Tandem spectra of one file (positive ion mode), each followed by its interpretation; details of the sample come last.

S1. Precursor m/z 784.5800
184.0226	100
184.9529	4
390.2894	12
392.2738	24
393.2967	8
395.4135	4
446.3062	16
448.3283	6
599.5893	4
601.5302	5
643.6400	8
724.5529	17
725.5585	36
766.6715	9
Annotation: Best ion formula, uncertain: C44H83NO8P+. Estimated probability 0.64. Eluted at 3530 s.
Assigned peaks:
393.2967: C24H41O4+
184.0226: C7H6NO5+

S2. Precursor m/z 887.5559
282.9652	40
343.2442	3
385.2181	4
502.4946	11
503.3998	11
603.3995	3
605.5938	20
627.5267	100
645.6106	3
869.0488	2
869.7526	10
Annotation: Likely formula C45H85O13P ([M+Na]+, ion C45H85NaO13P+). This scan alone may not settle the call. Estimated probability 0.93. Eluted at 3537 s.
Assigned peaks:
627.5267: C39H72NaO4+

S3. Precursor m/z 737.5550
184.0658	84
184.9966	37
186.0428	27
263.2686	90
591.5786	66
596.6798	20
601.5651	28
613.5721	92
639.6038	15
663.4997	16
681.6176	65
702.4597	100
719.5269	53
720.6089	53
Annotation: Best ion formula, uncertain: C42H78N2O6P+. This scan alone may not settle the call. Eluted at 3540 s.

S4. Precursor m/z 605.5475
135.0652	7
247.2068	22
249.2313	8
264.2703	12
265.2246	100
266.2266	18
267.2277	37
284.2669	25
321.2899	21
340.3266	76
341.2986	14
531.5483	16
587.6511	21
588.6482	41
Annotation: Ion formula C39H73O4+; adduct and structure open. This scan alone may not settle the call. Some main peaks are unassigned, so the spectrum may be mixed. Eluted at 3550 s.

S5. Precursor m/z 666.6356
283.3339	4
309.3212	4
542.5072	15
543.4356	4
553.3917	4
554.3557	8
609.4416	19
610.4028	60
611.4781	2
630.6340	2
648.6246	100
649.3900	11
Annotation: Likely the lipid Cer 42:1;O3 (C42H83NO4, [M+H]+). Eluted at 3564 s.

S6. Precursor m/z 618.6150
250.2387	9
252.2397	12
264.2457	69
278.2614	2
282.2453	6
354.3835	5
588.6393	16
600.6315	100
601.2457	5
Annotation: Ion formula C41H80NO2+; adduct and structure open. This scan alone may not settle the call. Some main peaks are unassigned, so the spectrum may be mixed. Eluted at 3573 s.

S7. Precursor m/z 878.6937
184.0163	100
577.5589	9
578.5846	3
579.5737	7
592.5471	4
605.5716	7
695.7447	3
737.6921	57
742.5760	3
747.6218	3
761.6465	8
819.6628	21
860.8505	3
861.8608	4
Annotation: Ion formula C52H97NO7P+; adduct and structure open. This scan alone may not settle the call. Eluted at 3581 s.

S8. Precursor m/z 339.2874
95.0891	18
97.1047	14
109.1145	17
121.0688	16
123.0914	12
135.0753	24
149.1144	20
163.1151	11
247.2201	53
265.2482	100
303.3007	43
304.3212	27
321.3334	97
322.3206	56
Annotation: Best ion formula, uncertain: C21H39O3+. This scan alone may not settle the call. Some main peaks are unassigned, so the spectrum may be mixed. Eluted at 3583 s.

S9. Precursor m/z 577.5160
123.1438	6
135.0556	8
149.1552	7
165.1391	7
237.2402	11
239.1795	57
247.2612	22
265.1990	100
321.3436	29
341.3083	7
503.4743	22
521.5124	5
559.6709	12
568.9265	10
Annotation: Ion formula C37H69O4+; adduct and structure open. This scan alone may not settle the call. Eluted at 3588 s.

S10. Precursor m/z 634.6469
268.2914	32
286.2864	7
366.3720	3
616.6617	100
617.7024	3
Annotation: Ion formula C42H84NO2+; adduct and structure open. This scan alone may not settle the call. Some main peaks are unassigned, so the spectrum may be mixed. Eluted at 3589 s.

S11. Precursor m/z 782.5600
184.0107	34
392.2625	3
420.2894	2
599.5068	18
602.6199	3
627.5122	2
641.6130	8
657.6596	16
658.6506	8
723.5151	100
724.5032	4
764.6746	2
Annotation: Ion formula C42H82NNaO8P+; adduct and structure open. Class: Glycerophospholipids. This scan alone may not settle the call. Estimated probability 0.92. Eluted at 3590 s.

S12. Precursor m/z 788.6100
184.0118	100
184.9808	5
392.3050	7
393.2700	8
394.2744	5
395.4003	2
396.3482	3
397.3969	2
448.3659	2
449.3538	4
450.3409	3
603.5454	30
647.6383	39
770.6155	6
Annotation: Best ion formula, uncertain: C44H87NO8P+. This scan alone may not settle the call. Estimated probability 0.68. Eluted at 3594 s.

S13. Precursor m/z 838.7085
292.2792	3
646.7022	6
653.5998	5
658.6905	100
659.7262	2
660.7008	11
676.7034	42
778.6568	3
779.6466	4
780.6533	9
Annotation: Ion formula C50H96NO8+; adduct and structure open. This scan alone may not settle the call. Eluted at 3595 s.

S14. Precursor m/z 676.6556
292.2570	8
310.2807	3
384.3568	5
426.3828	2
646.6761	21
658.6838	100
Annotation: Reads as inorganic or metal-containing ion. Estimated probability 0.80. Eluted at 3603 s.

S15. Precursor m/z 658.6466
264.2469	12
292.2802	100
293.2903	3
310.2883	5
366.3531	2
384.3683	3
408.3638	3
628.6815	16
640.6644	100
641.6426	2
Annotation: Best ion formula, uncertain: C44H84NO2+. This scan alone may not settle the call. Some main peaks are unassigned, so the spectrum may be mixed. Eluted at 3606 s.

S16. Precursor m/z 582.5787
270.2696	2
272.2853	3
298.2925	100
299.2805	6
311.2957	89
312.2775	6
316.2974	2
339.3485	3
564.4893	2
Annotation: Ion formula C37H76NO3+; adduct and structure open. This scan alone may not settle the call. Eluted at 3606 s.

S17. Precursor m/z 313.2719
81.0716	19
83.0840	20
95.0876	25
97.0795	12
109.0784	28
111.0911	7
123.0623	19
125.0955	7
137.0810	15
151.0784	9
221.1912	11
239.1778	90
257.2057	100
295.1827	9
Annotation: Best ion formula, uncertain: C19H37O3+. This scan alone may not settle the call. Some main peaks are unassigned, so the spectrum may be mixed. Eluted at 3609 s.

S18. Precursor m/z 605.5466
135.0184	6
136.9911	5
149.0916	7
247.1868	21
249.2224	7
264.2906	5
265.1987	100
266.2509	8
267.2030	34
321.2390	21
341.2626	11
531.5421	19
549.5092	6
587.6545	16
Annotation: Ion formula C39H73O4+; adduct and structure open. This scan alone may not settle the call. Eluted at 3613 s.

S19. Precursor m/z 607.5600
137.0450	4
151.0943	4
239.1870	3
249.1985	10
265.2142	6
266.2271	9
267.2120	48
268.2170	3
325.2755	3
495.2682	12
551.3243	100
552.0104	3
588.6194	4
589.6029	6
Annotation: Best ion formula, uncertain: C39H75O4+. This scan alone may not settle the call. Eluted at 3615 s.

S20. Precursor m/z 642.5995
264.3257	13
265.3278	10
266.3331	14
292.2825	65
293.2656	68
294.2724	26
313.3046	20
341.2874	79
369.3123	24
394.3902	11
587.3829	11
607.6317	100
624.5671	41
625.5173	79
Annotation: Best ion formula, uncertain: C39H80NO5+. Eluted at 3620 s.

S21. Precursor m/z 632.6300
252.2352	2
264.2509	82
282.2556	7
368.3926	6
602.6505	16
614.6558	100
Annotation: Ion formula C42H82NO2+; adduct and structure open. This scan alone may not settle the call. Some main peaks are unassigned, so the spectrum may be mixed. Eluted at 3636 s.

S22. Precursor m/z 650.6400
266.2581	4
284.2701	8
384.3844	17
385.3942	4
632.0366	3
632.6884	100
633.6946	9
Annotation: Best ion formula, uncertain: C42H84NO3+. Eluted at 3637 s.

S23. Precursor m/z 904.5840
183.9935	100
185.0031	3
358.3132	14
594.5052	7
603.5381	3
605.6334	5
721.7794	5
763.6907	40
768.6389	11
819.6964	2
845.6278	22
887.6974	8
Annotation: Best ion formula, uncertain: C47H87NO13P+. This scan alone may not settle the call. Estimated probability 0.71. Eluted at 3639 s.
Assigned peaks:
594.5052: C36H68NO5+

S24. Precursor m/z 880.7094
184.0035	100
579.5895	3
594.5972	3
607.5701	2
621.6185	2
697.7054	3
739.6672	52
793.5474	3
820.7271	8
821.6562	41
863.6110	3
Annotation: Best ion formula, uncertain: C52H99NO7P+. This scan alone may not settle the call. Eluted at 3646 s.

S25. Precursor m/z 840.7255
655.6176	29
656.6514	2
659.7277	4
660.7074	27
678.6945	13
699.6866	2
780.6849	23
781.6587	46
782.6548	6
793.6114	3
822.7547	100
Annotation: Best ion formula, uncertain: C50H98NO8+. This scan alone may not settle the call. Eluted at 3648 s.

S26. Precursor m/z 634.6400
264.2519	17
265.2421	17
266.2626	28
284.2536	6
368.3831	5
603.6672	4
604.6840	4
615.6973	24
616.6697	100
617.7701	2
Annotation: Reads as inorganic or metal-containing ion. This scan alone may not settle the call. Estimated probability 0.78. Eluted at 3651 s.

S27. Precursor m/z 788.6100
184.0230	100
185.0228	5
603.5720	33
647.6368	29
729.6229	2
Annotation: Best ion formula, uncertain: C44H87NO8P+. Class: Glycerophospholipids. This scan alone may not settle the call. Estimated probability 0.69. Eluted at 3657 s.
Assigned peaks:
603.5720: C43H73N+•
184.0230: C7H6NO5+

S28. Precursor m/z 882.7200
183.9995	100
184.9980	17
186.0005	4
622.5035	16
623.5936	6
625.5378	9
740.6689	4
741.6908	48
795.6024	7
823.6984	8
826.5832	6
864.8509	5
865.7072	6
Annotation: A weak lead: PC O-44:4, C52H98NO7P, [M+H]+. The selected precursor is its M+2 isotope peak. Estimated probability 0.64. Eluted at 3666 s.

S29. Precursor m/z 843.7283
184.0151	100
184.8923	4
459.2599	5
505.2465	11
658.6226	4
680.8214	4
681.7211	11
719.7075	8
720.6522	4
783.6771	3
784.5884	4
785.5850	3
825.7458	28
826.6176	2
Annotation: A weak lead: SM 44:1;O2, C49H99N2O6P, [M+H]+. This scan alone may not settle the call. Estimated probability 0.67. Eluted at 3672 s.
Assigned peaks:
681.7211: C44H93N2O2+
658.6226: C40H85NO3P+
184.0151: C7H7NO3P+

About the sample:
Organism: Homo sapiens
Mass spectrometer: LTQ Orbitrap Velos
Preparation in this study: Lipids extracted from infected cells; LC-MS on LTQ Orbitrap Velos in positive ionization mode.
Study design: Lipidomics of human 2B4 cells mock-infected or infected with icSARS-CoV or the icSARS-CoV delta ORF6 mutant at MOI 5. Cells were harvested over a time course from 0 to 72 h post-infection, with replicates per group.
Run details: method: lipidomics, positive ionization, LTQ Orbitrap Velos; time: 48 h post-infection; material: cells; dose: MOI 5; strain: 2B4; treatment: icSARS-CoV infection
Project: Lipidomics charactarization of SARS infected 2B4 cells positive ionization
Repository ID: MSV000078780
